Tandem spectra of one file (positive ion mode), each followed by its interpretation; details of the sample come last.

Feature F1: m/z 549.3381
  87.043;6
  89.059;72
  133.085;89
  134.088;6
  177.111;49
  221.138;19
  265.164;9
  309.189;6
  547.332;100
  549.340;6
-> Low-mass fragments fit 89.059 C4H9O2+, 87.043 C4H7O2+. Possible markers: 89.059 (polyethylene glycol unit). RT 171 s.

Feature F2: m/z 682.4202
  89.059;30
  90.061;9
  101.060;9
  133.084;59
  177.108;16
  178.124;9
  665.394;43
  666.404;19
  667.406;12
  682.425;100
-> Tentative composition C29H64NO16+. This scan alone may not settle the call. RT 173 s.

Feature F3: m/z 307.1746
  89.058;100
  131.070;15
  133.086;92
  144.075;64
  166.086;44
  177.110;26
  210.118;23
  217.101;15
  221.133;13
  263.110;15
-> Low-mass fragments fit 133.086 C6H13O3+. Possible markers: 133.086 (polyethylene glycol unit). RT 175 s.

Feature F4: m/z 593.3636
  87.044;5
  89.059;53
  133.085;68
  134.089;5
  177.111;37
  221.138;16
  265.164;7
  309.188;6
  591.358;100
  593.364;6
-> Low-mass fragments fit 89.059 C4H9O2+, 87.044 C4H7O2+. Possible markers: 89.059 (polyethylene glycol unit). RT 176 s.

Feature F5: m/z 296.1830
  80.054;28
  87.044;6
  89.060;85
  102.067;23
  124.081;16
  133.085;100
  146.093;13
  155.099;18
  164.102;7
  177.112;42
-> Low-mass fragments fit 89.060 C4H9O2+, 87.044 C4H7O2+. Possible markers: 89.060 (polyethylene glycol unit). RT 176 s.

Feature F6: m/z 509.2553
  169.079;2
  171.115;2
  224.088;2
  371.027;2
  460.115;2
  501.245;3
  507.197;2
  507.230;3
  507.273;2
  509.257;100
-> Tentative composition C21H42NaO12+. Another ion of the same compound would help confirm this. RT 178 s.

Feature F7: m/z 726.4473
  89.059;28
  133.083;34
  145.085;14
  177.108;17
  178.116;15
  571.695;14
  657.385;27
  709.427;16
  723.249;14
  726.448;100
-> Tentative composition C31H68NO17+. This scan alone may not settle the call. RT 178 s.

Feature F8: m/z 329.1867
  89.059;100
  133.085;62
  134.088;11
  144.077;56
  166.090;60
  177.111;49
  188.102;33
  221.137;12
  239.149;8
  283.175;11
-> Tentative composition C19H25N2O3+. This scan alone may not settle the call. (p = 0.75). RT 179 s.

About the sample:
Sample origin: Homo sapiens
Acquired on: maXis
Preparation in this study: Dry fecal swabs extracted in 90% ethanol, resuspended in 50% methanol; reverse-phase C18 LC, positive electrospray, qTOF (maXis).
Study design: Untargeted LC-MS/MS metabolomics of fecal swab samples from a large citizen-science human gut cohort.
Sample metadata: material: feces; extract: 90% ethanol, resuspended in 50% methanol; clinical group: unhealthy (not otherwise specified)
Data set: AmericanGut3K dataset
Repository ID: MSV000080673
